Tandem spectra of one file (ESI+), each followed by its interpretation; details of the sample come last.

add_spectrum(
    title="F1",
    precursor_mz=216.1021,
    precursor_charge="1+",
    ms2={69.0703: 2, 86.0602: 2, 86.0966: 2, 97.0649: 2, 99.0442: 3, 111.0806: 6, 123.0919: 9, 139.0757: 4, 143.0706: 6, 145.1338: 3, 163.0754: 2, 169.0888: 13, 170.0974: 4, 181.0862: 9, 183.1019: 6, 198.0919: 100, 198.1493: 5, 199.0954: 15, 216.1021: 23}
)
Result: Ion C13H14NO2+, likely [M+H]+ of C13H13NO2; structure open. (p = 0.82). RT 135 s.
Peaks:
- 216.1021 = C13H14NO2+ precursor
- 198.0919 = C13H12NO+ (loss of H2O)
- 170.0974 = C12H12N+ (loss of CH2O2)
- 169.0888 = C12H11N+•
- 139.0757 = C8H11O2+ (loss of C5H3N)
- 111.0806 = C7H11O+

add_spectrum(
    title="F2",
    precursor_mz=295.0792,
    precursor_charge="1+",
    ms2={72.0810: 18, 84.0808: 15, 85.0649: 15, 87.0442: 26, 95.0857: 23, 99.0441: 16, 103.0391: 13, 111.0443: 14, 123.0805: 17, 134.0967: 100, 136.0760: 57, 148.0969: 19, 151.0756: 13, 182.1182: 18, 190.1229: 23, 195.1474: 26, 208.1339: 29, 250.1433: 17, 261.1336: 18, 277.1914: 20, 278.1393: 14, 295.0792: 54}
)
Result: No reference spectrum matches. No confident formula. Fragments with one fitting formula: 148.0969 C6H14NO3+, 136.0760 C8H10NO+, 123.0805 C8H11O+, 111.0443 C6H7O2+, 103.0391 C4H7O3+, 99.0441 C5H7O2+, 95.0857 C7H11+, 87.0442 C4H7O2+, 85.0649 C5H9O+, 84.0808 C5H10N+, 72.0810 C4H10N+. Often a marker: 136.0760 (tyrosine immonium), 84.0808 (lysine or pipecolate immonium); isomers are possible. RT 142 s.

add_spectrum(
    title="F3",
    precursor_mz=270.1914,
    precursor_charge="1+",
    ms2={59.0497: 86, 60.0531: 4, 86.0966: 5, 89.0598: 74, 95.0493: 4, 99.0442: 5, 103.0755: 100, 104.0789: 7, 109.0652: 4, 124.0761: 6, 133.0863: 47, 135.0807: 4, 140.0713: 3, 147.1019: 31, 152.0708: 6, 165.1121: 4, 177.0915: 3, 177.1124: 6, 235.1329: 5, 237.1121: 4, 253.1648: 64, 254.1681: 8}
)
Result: Likely 2,5,8,11,14-Pentaoxahexadecan-16-ol, COCCOCCOCCOCCOCCO (C11H24O6, [M+NH4]+). (p = 0.89). RT 132 s.
Peaks:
- 253.1648 = C11H25O6+ (loss of NH3)
- 177.1124 = C8H17O4+ (loss of C3H11NO2)
- 147.1019 = C7H15O3+
- 135.0807 = C9H11O+
- 133.0863 = C6H13O3+
- 103.0755 = C5H11O2+
- 99.0442 = C5H7O2+
- 95.0493 = C6H7O+
- 89.0598 = C4H9O2+
- 59.0497 = C3H7O+
Chance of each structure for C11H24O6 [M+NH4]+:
- 89% 2,5,8,11,14-Pentaoxahexadecan-16-ol, COCCOCCOCCOCCOCCO
- 11% none of these

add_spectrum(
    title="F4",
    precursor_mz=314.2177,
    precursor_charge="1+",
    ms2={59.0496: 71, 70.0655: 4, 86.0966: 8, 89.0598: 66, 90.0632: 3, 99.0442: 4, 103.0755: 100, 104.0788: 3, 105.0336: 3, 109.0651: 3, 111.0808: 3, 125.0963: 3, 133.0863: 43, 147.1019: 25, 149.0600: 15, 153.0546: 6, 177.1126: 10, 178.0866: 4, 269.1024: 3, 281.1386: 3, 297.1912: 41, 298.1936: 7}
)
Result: Likely hexaethylene glycol monomethyl ether, COCCOCCOCCOCCOCCOCCO (C13H28O7, [M+NH4]+). Likely class: Organooxygen compounds. (p = 0.77). RT 145 s.
Peaks:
- 297.1912 = C13H29O7+ (loss of NH3)
- 153.0546 = C8H9O3+
- 149.0600 = C9H9O2+
- 147.1019 = C7H15O3+
- 133.0863 = C6H13O3+
- 103.0755 = C5H11O2+
- 89.0598 = C4H9O2+
- 59.0496 = C3H7O+
Chance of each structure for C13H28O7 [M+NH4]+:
- 77% hexaethylene glycol monomethyl ether, COCCOCCOCCOCCOCCOCCO
- 23% none of these

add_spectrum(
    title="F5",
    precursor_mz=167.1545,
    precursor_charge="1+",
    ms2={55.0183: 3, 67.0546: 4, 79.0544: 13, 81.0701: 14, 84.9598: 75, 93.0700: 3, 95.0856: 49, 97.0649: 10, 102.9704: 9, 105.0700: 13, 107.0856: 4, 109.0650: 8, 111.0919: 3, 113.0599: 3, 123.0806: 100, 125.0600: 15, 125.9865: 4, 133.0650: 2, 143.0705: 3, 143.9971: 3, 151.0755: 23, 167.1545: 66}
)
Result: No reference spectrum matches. No confident formula. Fragments with one fitting formula: 95.0856 C7H11+, 81.0701 C6H9+, 79.0544 C6H7+. RT 137 s.

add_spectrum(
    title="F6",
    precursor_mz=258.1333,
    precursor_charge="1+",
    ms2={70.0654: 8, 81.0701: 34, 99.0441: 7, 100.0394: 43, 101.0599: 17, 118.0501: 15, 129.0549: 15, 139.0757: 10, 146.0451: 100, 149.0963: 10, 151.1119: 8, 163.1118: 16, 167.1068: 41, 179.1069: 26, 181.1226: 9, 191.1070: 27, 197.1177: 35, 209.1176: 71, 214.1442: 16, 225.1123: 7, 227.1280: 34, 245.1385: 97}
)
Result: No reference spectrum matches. No confident formula. Precursor loses CO2 to 214.1442. Fragments with one fitting formula: 151.1119 C10H15O+, 149.0963 C10H13O+, 146.0451 C5H8NO4+, 129.0549 C6H9O3+, 118.0501 C4H8NO3+, 101.0599 C5H9O2+, 100.0394 C4H6NO2+, 99.0441 C5H7O2+, 81.0701 C6H9+, 70.0654 C4H8N+. RT 141 s.

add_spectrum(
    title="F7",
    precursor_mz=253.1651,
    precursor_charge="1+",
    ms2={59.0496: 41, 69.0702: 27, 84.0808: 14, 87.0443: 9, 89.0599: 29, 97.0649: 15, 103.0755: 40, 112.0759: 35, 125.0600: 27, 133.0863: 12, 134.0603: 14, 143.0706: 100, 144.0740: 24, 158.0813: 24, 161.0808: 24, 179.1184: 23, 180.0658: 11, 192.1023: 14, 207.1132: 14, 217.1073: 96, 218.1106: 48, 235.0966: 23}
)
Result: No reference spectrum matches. No confident formula. Fragments with one fitting formula: 133.0863 C6H13O3+, 112.0759 C6H10NO+, 103.0755 C5H11O2+, 89.0599 C4H9O2+, 84.0808 C5H10N+, 59.0496 C3H7O+. Often a marker: 89.0599 (polyethylene glycol unit); isomers are possible. RT 132 s.

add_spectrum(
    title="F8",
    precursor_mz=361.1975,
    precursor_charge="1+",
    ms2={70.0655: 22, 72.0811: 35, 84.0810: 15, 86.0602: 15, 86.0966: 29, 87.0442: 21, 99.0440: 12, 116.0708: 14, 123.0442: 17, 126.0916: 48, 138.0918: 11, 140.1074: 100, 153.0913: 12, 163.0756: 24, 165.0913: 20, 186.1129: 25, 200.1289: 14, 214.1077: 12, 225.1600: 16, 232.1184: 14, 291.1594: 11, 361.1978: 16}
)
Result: Best ion formula, uncertain: C16H29N2O7+. (p = 0.76). RT 140 s.
Peaks:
- 361.1978 = C16H29N2O7+ precursor
- 232.1184 = C10H18NO5+
- 225.1600 = C12H21N2O2+
- 214.1077 = C10H16NO4+
- 200.1289 = C10H18NO3+
- 186.1129 = C9H16NO3+
- 165.0913 = C10H13O2+
- 163.0756 = C10H11O2+
- 153.0913 = C9H13O2+
- 140.1074 = C8H14NO+
- 138.0918 = C8H12NO+
- 126.0916 = C7H12NO+
- 123.0442 = C7H7O2+
- 116.0708 = C5H10NO2+
- 99.0440 = C5H7O2+
- 87.0442 = C4H7O2+
- 86.0966 = C5H12N+
- 86.0602 = C4H8NO+
- 84.0810 = C5H10N+
- 72.0811 = C4H10N+
- 70.0655 = C4H8N+

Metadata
Organism: Homo sapiens
MS platform: Q Exactive
Study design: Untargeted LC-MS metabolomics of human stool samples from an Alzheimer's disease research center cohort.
This injection: material: stool
Dataset: U19 Stanford ADRC Samples
